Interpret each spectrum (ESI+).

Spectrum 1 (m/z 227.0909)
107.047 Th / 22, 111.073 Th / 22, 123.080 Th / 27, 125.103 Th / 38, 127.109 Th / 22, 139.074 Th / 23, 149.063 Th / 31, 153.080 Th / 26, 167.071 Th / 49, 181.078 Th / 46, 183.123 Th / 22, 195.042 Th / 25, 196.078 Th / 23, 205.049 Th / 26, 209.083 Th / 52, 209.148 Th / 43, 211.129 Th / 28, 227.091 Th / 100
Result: Ion formula probably C11H15O5+. Much of the strong signal is not assigned to this ion. RT 134 s.

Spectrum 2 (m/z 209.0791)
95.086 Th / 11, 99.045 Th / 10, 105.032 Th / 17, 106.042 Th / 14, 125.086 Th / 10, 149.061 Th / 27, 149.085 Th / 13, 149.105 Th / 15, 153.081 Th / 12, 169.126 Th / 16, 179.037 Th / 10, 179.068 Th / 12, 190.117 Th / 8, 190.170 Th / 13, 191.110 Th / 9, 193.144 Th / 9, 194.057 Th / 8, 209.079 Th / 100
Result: Ion formula probably C11H13O4+. A better scan would help confirm this. RT 135 s.

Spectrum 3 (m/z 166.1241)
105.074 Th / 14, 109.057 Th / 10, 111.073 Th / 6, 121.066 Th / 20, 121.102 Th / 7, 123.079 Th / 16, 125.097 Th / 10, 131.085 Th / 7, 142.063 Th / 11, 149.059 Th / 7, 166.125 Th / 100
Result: Ion formula probably C10H16NO+. A better scan would help confirm this. RT 157 s.

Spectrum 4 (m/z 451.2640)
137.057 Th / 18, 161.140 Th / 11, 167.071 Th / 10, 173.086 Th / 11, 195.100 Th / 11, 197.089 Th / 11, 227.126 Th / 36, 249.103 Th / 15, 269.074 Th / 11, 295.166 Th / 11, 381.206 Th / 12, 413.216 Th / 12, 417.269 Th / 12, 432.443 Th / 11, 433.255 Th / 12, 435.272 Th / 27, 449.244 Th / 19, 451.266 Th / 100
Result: Losses from the precursor: H2O to 433.255. Small ions: 161.140 C6H17N4O+. Formula candidates: C24H39N2O4S+ 0.22. RT 221 s.

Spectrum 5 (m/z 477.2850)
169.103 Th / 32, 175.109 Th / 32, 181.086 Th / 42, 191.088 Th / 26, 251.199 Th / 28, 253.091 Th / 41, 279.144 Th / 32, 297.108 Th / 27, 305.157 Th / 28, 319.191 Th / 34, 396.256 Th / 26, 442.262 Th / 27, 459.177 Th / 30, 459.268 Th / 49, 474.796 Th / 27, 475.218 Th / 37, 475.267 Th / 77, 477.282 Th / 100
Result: Ion formula probably C27H41O7+. The call may need more than this one scan. Much of the strong signal is not assigned to this ion. RT 261 s.

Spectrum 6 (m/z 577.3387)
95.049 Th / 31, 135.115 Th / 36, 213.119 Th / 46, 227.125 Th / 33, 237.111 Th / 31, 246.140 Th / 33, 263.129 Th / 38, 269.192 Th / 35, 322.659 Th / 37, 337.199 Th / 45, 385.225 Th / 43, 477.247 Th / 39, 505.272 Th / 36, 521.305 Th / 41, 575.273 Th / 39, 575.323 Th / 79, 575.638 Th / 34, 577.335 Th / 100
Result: Ion formula probably C32H49O9+. RT 284 s.

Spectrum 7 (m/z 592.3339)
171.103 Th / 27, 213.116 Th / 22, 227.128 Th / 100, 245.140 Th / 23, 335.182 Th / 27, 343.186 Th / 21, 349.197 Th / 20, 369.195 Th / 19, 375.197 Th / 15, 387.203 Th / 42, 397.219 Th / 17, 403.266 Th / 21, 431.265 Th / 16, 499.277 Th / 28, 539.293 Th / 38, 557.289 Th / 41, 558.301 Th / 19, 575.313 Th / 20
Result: Ion formula probably C28H50NO12+. Another ion of the same compound would help confirm this. (p = 0.71). RT 293 s.
Peak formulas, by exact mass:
- m/z 575.313 C28H47O12+
- m/z 499.277 C22H43O12+
- m/z 431.265 C22H39O8+
- m/z 403.266 C21H39O7+
- m/z 397.219 C21H33O7+
- m/z 387.203 C19H31O8+
- m/z 375.197 C18H31O8+
- m/z 369.195 C19H29O7+
- m/z 245.140 C12H21O5+
- m/z 227.128 C12H19O4+
- m/z 171.103 C9H15O3+

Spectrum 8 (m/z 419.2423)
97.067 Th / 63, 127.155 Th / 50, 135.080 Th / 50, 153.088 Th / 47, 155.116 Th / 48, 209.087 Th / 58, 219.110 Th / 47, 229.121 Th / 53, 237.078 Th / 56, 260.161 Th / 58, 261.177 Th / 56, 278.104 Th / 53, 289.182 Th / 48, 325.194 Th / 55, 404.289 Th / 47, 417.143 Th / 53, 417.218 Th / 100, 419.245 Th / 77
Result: Ion formula probably C22H36NaO6+. Another ion of the same compound would help confirm this. Much of the strong signal is not assigned to this ion. RT 300 s.

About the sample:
Acquired on: maXis
Run type: blank
Method: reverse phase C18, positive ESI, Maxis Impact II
Project: Lululemon clothes study
